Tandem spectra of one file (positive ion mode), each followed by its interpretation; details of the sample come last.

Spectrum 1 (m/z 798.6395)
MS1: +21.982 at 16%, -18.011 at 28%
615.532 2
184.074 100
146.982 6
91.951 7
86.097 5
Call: C46H89NO7P+; most likely C46H88NO7P as [M+H]+. No structure assigned. Class: Glycerophospholipids. A better scan would help confirm this. (p = 0.92). Retention time: 845 s. Energy setting: 27.5.
Fragment ions: m/z 184.074 C5H15NO4P+; m/z 86.097 C5H12N+

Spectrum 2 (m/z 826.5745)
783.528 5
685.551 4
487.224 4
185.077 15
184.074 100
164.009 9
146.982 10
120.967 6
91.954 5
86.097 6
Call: A weak lead: PC 36:1, C44H86NO8P, [M+K]+. Another ion of the same compound would help confirm this. (p = 0.68) The spectrum may be mixed. Retention time: 851 s. Energy setting: 27.5.
Fragment ions: m/z 783.528 C42H81KO8P+ (C2H5N lost); m/z 487.224 C22H41KO7P+; m/z 86.097 C5H12N+

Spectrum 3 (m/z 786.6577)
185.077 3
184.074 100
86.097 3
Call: Probably SM 40:2;O2, C45H89N2O6P, as [M+H]+. The selected precursor is its M+1 isotope peak. (p = 0.89) The spectrum may be mixed. Retention time: 824 s. Energy setting: 27.5.

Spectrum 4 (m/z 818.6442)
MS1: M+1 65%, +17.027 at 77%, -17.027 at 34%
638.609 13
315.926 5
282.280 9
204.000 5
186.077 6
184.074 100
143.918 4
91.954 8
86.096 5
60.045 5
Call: Ion formula probably C47H90NNaO6P+. Another ion of the same compound would help confirm this. (p = 0.70). Retention time: 843 s. Energy setting: 27.5.
Fragment ions: m/z 282.280 C18H36NO+; m/z 86.096 C5H12N+; m/z 60.045 C2H6NO+

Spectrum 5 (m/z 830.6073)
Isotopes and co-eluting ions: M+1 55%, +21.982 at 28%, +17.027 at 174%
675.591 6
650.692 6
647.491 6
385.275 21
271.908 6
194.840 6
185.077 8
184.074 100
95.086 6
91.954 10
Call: Ion formula probably C49H85NO7P+. Class: Glycerophospholipids. (p = 0.81). Retention time: 845 s. Energy setting: 27.5.
Fragment ions: m/z 184.074 C5H15NO4P+; m/z 95.086 C7H11+

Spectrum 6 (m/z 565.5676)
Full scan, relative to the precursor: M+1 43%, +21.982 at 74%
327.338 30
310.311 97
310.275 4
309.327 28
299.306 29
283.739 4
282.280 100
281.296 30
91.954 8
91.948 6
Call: [M+H]+ of C36H72N2O2; probably N-[2-(hexadecanoylamino)ethyl]octadecanamide, CCCCCCCCCCCCCCCCCC(=O)NCCNC(=O)CCCCCCCCCCCCCCC or a near isomer. Class: Fatty Acyls. (p = 0.73). Retention time: 823 s. Energy setting: 27.5.
Ranked candidates for C36H72N2O2 [M+H]+: N-[2-(hexadecanoylamino)ethyl]octadecanamide, CCCCCCCCCCCCCCCCCC(=O)NCCNC(=O)CCCCCCCCCCCCCCC: 73%; something else: 27%
Fragment ions: m/z 327.338 C20H43N2O+; m/z 310.311 C20H40NO+; m/z 310.275 C19H36NO2+; m/z 309.327 C20H41N2+; m/z 299.306 C18H39N2O+; m/z 282.280 C18H36NO+; m/z 281.296 C18H37N2+

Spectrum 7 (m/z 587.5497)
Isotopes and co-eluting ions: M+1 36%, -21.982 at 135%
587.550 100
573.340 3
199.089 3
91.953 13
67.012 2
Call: Composition C36H72N2NaO2+; not identified further. Another ion of the same compound would help confirm this. Retention time: 824 s. Energy setting: 27.5.

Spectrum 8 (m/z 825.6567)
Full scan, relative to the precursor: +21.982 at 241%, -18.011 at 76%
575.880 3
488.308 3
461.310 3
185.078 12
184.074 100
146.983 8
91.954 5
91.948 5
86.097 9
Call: Probably PC O-40:4, C48H90NO7P, as [M+H]+. The selected precursor is its M+1 isotope peak. (p = 0.87). Retention time: 824 s. Energy setting: 27.5.

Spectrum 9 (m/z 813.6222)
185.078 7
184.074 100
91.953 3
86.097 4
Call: Probably PC 38:3, C46H86NO8P, as [M+H]+. The selected precursor is its M+1 isotope peak. (p = 0.89) The spectrum may be mixed. Retention time: 830 s. Energy setting: 27.5.

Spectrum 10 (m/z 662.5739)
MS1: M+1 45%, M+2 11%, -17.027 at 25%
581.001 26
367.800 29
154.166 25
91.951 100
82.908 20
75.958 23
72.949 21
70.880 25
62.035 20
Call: Likely inorganic or metal-containing ion. (p = 0.65). Retention time: 840 s. Energy setting: 27.5.

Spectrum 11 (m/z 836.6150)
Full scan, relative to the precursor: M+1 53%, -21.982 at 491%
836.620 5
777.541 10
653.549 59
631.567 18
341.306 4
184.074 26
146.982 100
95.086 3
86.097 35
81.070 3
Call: Ion formula probably C46H88NNaO8P+. Class: Glycerophospholipids. (p = 0.88). Retention time: 829 s. Energy setting: 27.5.
Fragment ions: m/z 836.620 C46H88NNaO8P+ (precursor); m/z 777.541 C43H79NaO8P+ (C3H9N lost); m/z 146.982 C2H5NaO4P+; m/z 86.097 C5H12N+

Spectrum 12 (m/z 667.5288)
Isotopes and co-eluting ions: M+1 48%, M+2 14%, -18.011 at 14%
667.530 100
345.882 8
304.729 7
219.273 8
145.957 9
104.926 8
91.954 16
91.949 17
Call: Likely inorganic or metal-containing ion. (p = 0.65). Retention time: 836 s. Energy setting: 27.5.

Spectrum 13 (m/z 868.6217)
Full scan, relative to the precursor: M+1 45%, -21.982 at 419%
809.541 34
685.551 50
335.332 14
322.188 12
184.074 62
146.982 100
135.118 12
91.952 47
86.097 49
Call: Probably PC O-42:7, C50H88NO7P, as [M+Na]+. Another ion of the same compound would help confirm this. (p = 0.84). Retention time: 830 s. Energy setting: 27.5.
Fragment ions: m/z 146.982 C2H5NaO4P+; m/z 135.118 C10H15+; m/z 86.097 C5H12N+

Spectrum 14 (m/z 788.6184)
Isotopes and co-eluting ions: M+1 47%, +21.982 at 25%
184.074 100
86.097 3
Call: C44H87NO8P+; most likely C44H86NO8P as [M+H]+. No structure assigned. Class: Glycerophospholipids. (p = 0.90). Retention time: 836 s. Energy setting: 27.5.
Fragment ions: m/z 184.074 C5H15NO4P+

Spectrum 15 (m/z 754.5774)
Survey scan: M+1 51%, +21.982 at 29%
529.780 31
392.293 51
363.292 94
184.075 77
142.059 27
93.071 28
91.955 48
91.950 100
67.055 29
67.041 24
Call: Ion formula probably C43H81NO7P+. Class: Glycerophospholipids. (p = 0.85). Retention time: 844 s. Energy setting: 27.5.
Fragment ions: m/z 363.292 C23H39O3+; m/z 184.075 C5H15NO4P+; m/z 93.071 C7H9+; m/z 67.055 C5H7+

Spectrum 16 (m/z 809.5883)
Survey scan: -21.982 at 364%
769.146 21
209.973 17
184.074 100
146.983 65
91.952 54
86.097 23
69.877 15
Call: Ion formula probably C44H84NNaO8P+. The selected precursor is its M+1 isotope peak. (p = 0.57). Retention time: 832 s. Energy setting: 27.5.

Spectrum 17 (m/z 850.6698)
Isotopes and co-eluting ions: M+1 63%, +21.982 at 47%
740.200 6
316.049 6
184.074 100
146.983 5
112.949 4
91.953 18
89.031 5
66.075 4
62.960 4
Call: C50H93NO7P+; most likely C50H92NO7P as [M+H]+. No structure assigned. A better scan would help confirm this. (p = 0.75). Retention time: 836 s. Energy setting: 27.5.
Fragment ions: m/z 184.074 C5H15NO4P+

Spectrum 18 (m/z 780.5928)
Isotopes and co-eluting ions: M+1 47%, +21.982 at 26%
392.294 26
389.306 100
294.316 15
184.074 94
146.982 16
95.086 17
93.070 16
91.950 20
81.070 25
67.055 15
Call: Composition C45H83NO7P+; not identified further. Class: Glycerophospholipids. A better scan would help confirm this. (p = 0.97). Retention time: 845 s. Energy setting: 27.5.
Fragment ions: m/z 389.306 C25H41O3+; m/z 294.316 C20H40N+; m/z 184.074 C5H15NO4P+; m/z 95.086 C7H11+; m/z 93.070 C7H9+; m/z 81.070 C6H9+; m/z 67.055 C5H7+

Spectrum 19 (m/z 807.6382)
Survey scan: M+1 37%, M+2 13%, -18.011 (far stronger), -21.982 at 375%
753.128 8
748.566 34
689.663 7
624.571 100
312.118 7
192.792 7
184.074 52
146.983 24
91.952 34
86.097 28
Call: A weak lead: SM 40:2;O2, C45H89N2O6P, [M+Na]+. (p = 0.50). Retention time: 815 s. Energy setting: 27.5.
Fragment ions: m/z 748.566 C42H80NNaO6P+ (C3H9N lost); m/z 146.983 C2H5NaO4P+; m/z 86.097 C5H12N+

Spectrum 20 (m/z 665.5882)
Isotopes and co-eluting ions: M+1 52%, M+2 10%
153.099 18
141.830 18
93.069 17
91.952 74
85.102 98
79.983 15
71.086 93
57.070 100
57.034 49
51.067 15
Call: Formula candidates: C45H77O3+ (score 0.58, explains 59%). Top candidate: [M+H]+ of C45H76O3. Assuming C45H77O3+: main product ions: 93.069 C7H9+, 85.102 C6H13+, 71.086 C5H11+, 57.070 C4H9+, 57.034 C3H5O+. Retention time: 824 s. Energy setting: 27.5.

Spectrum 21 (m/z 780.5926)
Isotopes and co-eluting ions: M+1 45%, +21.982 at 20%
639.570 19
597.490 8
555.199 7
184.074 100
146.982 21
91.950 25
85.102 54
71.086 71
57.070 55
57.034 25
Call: Composition C45H83NO7P+; not identified further. Class: Glycerophospholipids. A better scan would help confirm this. (p = 0.94). Retention time: 823 s. Energy setting: 27.5.
Fragment ions: m/z 639.570 C43H75O3+ (C2H8NO4P lost); m/z 184.074 C5H15NO4P+; m/z 85.102 C6H13+; m/z 71.086 C5H11+; m/z 57.070 C4H9+; m/z 57.034 C3H5O+

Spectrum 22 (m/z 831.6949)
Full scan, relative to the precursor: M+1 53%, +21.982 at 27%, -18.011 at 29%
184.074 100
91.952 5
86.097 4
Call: Ion formula probably C47H96N2O7P+. A better scan would help confirm this. (p = 0.79). Retention time: 823 s. Energy setting: 27.5.
Fragment ions: m/z 184.074 C5H15NO4P+; m/z 86.097 C5H12N+

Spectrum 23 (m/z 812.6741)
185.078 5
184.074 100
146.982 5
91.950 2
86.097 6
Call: Probably SM 42:3;O2, C47H91N2O6P, as [M+H]+. The selected precursor is its M+1 isotope peak. (p = 0.90) The spectrum may be mixed. Retention time: 823 s. Energy setting: 27.5.

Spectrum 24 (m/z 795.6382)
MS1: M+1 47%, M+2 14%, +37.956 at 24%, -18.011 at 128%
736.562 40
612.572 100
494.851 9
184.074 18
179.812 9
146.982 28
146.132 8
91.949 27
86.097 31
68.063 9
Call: Probably SM 39:1;O2, C44H89N2O6P, as [M+Na]+. (p = 0.80). Retention time: 840 s. Energy setting: 27.5.
Fragment ions: m/z 736.562 C41H80NNaO6P+ (C3H9N lost); m/z 146.982 C2H5NaO4P+; m/z 86.097 C5H12N+

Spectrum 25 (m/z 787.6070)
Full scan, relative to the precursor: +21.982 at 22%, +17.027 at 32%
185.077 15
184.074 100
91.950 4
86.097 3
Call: Composition C44H85NO8P+; not identified further. Class: Glycerophospholipids. The selected precursor is its M+1 isotope peak. (p = 0.96). Retention time: 838 s. Energy setting: 27.5.

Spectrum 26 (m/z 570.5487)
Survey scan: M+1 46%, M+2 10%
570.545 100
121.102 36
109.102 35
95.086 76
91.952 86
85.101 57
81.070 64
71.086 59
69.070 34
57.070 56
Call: By mass alone: 121.102 C9H13+, 109.102 C8H13+, 95.086 C7H11+, 85.101 C6H13+, 81.070 C6H9+, 71.086 C5H11+, 69.070 C5H9+, 57.070 C4H9+. Retention time: 840 s. Energy setting: 27.5.

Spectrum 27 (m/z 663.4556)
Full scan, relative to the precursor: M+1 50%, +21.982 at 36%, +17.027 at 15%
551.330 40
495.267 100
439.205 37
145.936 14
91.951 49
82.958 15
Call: [M+H]+ of C42H63O4P, probably Tris(2,4-di-tert-butylphenyl)phosphate, CC(C)(C)c1ccc(OP(=O)(Oc2ccc(C(C)(C)C)cc2C(C)(C)C)Oc2ccc(C(C)(C)C)cc2C(C)(C)C)c(C(C)(C)C)c1. (p = 0.76). Retention time: 837 s. Energy setting: 27.5.
Ranked candidates for C42H63O4P [M+H]+: Tris(2,4-di-tert-butylphenyl)phosphate, CC(C)(C)c1ccc(OP(=O)(Oc2ccc(C(C)(C)C)cc2C(C)(C)C)Oc2ccc(C(C)(C)C)cc2C(C)(C)C)c(C(C)(C)C)c1: 76%; tris(3,5-ditert-butylphenyl) phosphate, CC(C)(C)c1cc(OP(=O)(Oc2cc(C(C)(C)C)cc(C(C)(C)C)c2)Oc2cc(C(C)(C)C)cc(C(C)(C)C)c2)cc(C(C)(C)C)c1: 4%; something else: 20%
Fragment ions: m/z 551.330 C34H48O4P+ (C8H16 lost); m/z 495.267 C30H40O4P+ (C12H24 lost); m/z 439.205 C26H32O4P+

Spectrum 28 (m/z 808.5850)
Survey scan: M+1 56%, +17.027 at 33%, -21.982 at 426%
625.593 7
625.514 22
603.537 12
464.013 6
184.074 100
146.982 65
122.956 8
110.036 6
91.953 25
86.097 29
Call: Ion formula probably C44H84NNaO8P+. Class: Glycerophospholipids. Another ion of the same compound would help confirm this. (p = 0.88). Retention time: 830 s. Energy setting: 27.5.
Fragment ions: m/z 146.982 C2H5NaO4P+; m/z 86.097 C5H12N+

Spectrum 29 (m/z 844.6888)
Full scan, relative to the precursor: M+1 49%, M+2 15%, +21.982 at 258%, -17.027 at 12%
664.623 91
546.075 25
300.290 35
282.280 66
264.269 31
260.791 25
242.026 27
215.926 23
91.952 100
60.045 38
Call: Composition C48H94NO10+; not identified further. Class: Sphingolipids. (p = 0.98). Retention time: 836 s. Energy setting: 27.5.
Fragment ions: m/z 664.623 C42H82NO4+ (C6H12O6 lost); m/z 300.290 C18H38NO2+; m/z 282.280 C18H36NO+; m/z 264.269 C18H34N+; m/z 60.045 C2H6NO+

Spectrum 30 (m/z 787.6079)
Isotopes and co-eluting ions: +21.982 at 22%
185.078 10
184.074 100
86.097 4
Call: Composition C44H85NO8P+; not identified further. Class: Glycerophospholipids. The selected precursor is its M+1 isotope peak. (p = 0.96). Retention time: 815 s. Energy setting: 27.5.

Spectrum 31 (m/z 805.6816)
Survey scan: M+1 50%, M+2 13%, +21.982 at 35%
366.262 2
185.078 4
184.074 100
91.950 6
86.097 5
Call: Ion formula probably C45H94N2O7P+. (p = 0.74). Retention time: 843 s. Energy setting: 27.5.
Fragment ions: m/z 184.074 C5H15NO4P+; m/z 86.097 C5H12N+

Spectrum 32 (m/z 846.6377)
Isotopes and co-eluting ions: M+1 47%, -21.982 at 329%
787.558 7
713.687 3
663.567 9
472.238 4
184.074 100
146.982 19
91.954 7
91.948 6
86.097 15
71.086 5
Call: C50H89NO7P+; most likely C50H88NO7P as [M+H]+. No structure assigned. Class: Glycerophospholipids. A better scan would help confirm this. (p = 0.93). Retention time: 847 s. Energy setting: 27.5.
Fragment ions: m/z 184.074 C5H15NO4P+; m/z 86.097 C5H12N+; m/z 71.086 C5H11+

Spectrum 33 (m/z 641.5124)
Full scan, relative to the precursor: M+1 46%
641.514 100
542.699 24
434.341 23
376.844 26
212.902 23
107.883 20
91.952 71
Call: Likely inorganic or metal-containing ion. (p = 0.65). Retention time: 832 s. Energy setting: 27.5.

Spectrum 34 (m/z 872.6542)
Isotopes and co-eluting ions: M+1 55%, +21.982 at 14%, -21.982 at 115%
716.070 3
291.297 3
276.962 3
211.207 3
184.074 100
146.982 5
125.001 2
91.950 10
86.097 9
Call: Probably PC O-44:8, C52H90NO7P, as [M+H]+. A better scan would help confirm this. (p = 0.78). Retention time: 812 s. Energy setting: 27.5.
Fragment ions: m/z 184.074 C5H15NO4P+; m/z 86.097 C5H12N+

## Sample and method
Instrument: Thermo Q Exactive Orbitrap
Run type: pooled QC
Sample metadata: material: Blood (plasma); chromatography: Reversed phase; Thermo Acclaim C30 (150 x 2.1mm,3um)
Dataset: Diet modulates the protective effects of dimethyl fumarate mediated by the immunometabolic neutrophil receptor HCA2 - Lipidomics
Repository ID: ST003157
